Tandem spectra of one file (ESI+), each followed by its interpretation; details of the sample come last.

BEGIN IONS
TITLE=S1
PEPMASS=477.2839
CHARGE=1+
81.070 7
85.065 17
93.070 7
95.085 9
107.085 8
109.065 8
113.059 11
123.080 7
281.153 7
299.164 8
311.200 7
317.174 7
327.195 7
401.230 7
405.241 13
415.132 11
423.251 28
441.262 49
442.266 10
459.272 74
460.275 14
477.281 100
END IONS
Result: Losses from the precursor: 2 H2O to 441.262. Low-mass fragments fit 123.080 C8H11O+, 113.059 C6H9O2+, 109.065 C7H9O+, 107.085 C8H11+, 95.085 C7H11+, 93.070 C7H9+, 85.065 C5H9O+, 81.070 C6H9+. Observed at 4.4 min.

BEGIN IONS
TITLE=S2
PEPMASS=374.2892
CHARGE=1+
62.060 74 C2H8NO+
67.054 9 C5H7+
69.070 8 C5H9+
81.070 17 C6H9+
93.070 12 C7H9+
95.085 18 C7H11+
99.080 10 C6H11O+
107.085 11 C8H11+
109.101 14 C8H13+
119.085 11 C9H11+
121.101 17
133.101 9 C10H13+
135.117 8 C10H15+
163.073 14
199.133 15 C11H19O3+ loss of C9H21NO2
238.180 100
239.185 8
256.190 18 C14H26NO3+ loss of C6H14O2
320.258 30 C20H34NO2+ loss of 3 H2O
333.075 15
338.269 18 C20H36NO3+ loss of 2 H2O
356.279 9 C20H38NO4+ loss of H2O
END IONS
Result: Ion C20H40NO5+, likely [M+H]+ of C20H39NO5; structure open. Observed at 4.4 min.

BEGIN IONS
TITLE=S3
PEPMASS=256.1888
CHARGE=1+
62.060 60 C2H8NO+ loss of C12H18O2
69.070 18 C5H9+ loss of C9H17NO3
71.049 38 C4H7O+ loss of C10H19NO2
81.070 37 C6H9+ loss of C8H17NO3
89.060 15
93.070 29 C7H9+ loss of C7H17NO3
95.085 27 C7H11+ loss of C7H15NO3
107.085 33 C8H11+ loss of C6H15NO3
109.101 39 C8H13+ loss of C6H13NO3
112.076 15 C6H10NO+ loss of C8H16O2
121.101 26
125.096 23 C8H13O+ loss of C6H13NO2
135.117 16 C10H15+ loss of C4H11NO3
140.070 25 C7H10NO2+ loss of C7H16O
141.066 27
147.117 16 C11H15+ loss of C3H11NO3
149.132 98 C11H17+ loss of C3H9NO3
150.136 18
151.112 20 C10H15O+ loss of C4H11NO2
219.174 43
237.184 100
238.180 85 C14H24NO2+ loss of H2O
END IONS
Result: Tentative composition C14H26NO3+. Observed at 4.4 min.

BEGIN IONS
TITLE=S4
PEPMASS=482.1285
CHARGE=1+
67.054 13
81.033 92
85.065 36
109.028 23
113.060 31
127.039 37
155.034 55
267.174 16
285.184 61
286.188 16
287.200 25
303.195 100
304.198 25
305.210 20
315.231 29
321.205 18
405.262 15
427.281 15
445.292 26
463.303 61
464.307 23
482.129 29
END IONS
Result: Tentative composition C21H24NO12+. This ion alone may not settle the call. Observed at 4.4 min.

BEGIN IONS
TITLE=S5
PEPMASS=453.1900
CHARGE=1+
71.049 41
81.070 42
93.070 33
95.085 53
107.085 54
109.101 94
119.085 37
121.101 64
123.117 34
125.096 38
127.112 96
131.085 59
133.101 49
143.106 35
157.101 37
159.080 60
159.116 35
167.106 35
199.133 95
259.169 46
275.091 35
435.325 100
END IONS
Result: Low-mass fragments fit 159.116 C12H15+, 157.101 C12H13+, 143.106 C8H15O2+, 133.101 C10H13+, 131.085 C10H11+, 127.112 C8H15O+, 125.096 C8H13O+, 123.117 C9H15+, 119.085 C9H11+, 109.101 C8H13+, 107.085 C8H11+, 95.085 C7H11+, 93.070 C7H9+, 81.070 C6H9+, 71.049 C4H7O+. Observed at 4.4 min.

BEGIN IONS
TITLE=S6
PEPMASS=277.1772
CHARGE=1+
67.054 7 C5H7+
69.070 5 C5H9+
79.054 5 C6H7+ loss of C9H19NaO3
81.070 12 C6H9+ loss of C9H17NaO3
93.070 12 C7H9+ loss of C8H17NaO3
95.085 11 C7H11+ loss of C8H15NaO3
105.070 5 C8H9+ loss of C7H17NaO3
107.085 10 C8H11+ loss of C7H15NaO3
109.101 8 C8H13+ loss of C7H13NaO3
119.085 6 C9H11+ loss of C6H15NaO3
121.101 11
133.101 6 C10H13+ loss of C5H13NaO3
135.117 13 C10H15+ loss of C5H11NaO3
145.101 4 C11H13+ loss of C4H13NaO3
147.117 7 C11H15+ loss of C4H11NaO3
149.132 7 C11H17+ loss of C4H9NaO3
231.065 5
235.987 5
249.111 7
259.060 6
259.205 5
277.177 100 C15H26NaO3+ (precursor)
END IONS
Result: Tentative composition C15H26NaO3+. Observed at 4.5 min.

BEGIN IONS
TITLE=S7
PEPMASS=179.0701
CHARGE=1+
105.070 4
109.065 1
133.065 29 C9H9O+ loss of CH2O2
134.068 2
134.096 1
151.075 8 C9H11O2+ loss of CO
161.059 100 C10H9O2+ loss of H2O
161.132 1
162.063 8
179.070 71 C10H11O3+ (precursor)
END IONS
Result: Tentatively 4-Methoxycinnamic acid, COc1ccc(C=CC(=O)O)cc1 (C10H10O3, [M+H]+). Likely class: Cinnamic acids and derivatives. Observed at 4.5 min.
Ranked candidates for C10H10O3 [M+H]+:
- 4-Methoxycinnamic acid, COc1ccc(C=CC(=O)O)cc1: 0.68
- something else: 0.32

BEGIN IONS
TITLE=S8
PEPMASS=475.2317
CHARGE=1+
57.070 37 C4H9+
69.070 13 C5H9+
81.070 13 C6H9+
93.070 16 C7H9+
95.085 13 C7H11+
107.085 13 C8H11+
121.101 18
145.065 13 C10H9O+
174.067 13 C11H10O2+•
190.098 13 C12H14O2+•
193.086 12 C11H13O3+
203.106 18 C13H15O2+
219.101 100 C13H15O3+
235.096 15 C13H15O4+
247.096 15 C14H15O4+
277.106 16 C15H17O5+ loss of C11H18O3
355.153 71 C21H23O5+ loss of C5H12O3
367.226 30 C24H31O3+ loss of C2H4O5
395.222 38 C25H31O4+ loss of CH4O4
411.215 25 C25H31O5+ loss of CH2O2 + H2O
439.206 36
457.215 42
END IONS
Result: Tentative composition C26H35O8+. Observed at 4.5 min.

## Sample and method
Source: Alternaria
Acquired on: Q Exactive
Preparation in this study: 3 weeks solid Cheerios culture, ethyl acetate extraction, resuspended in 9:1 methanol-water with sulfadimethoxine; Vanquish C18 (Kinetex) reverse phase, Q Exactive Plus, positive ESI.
Extract: ethyl acetate
Method: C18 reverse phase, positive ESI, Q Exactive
Material: fungal culture extract
Time: 3 weeks
Data set: Chemical and Genetic Fungal Diversity
MassIVE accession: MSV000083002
